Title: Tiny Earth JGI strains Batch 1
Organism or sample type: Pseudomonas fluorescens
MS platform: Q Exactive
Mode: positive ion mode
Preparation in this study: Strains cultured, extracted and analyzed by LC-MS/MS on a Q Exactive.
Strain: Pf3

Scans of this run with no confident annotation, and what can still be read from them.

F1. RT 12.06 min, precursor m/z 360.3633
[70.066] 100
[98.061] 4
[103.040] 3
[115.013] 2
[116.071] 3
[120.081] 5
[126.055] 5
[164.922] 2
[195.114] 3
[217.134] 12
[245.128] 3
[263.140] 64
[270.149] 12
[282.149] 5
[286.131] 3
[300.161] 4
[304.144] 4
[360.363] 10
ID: Ion formula probably C25H46N+.
Assigned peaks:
- 70.066 = C4H8N+
- 120.081 = C8H10N+
- 360.363 = precursor

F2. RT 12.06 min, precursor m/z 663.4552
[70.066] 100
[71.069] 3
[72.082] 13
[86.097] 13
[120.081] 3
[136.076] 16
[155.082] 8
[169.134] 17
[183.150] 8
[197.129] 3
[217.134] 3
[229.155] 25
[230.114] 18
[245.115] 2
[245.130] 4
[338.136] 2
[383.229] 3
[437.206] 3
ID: Low-mass fragments fit 169.134 C9H17N2O+, 155.082 C7H11N2O2+, 136.076 C8H10NO+, 86.097 C5H12N+.

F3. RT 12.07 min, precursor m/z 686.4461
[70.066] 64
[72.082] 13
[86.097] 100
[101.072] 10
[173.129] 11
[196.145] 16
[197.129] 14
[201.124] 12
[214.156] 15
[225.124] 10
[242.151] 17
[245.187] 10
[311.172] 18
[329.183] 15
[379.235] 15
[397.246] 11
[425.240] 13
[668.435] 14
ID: Ion formula probably C32H60N7O9+.
Assigned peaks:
- 70.066 = C4H8N+
- 72.082 = C4H10N+
- 86.097 = C5H12N+
- 101.072 = C4H9N2O+
- 173.129 = C8H17N2O2+
- 196.145 = C10H18N3O+
- 197.129 = C10H17N2O2+
- 201.124 = C9H17N2O3+
- 214.156 = C10H20N3O2+
- 225.124 = C11H17N2O3+
- 242.151 = C11H20N3O3+
- 245.187 = C12H25N2O3+
- 668.435 = C32H58N7O8+ loss of H2O
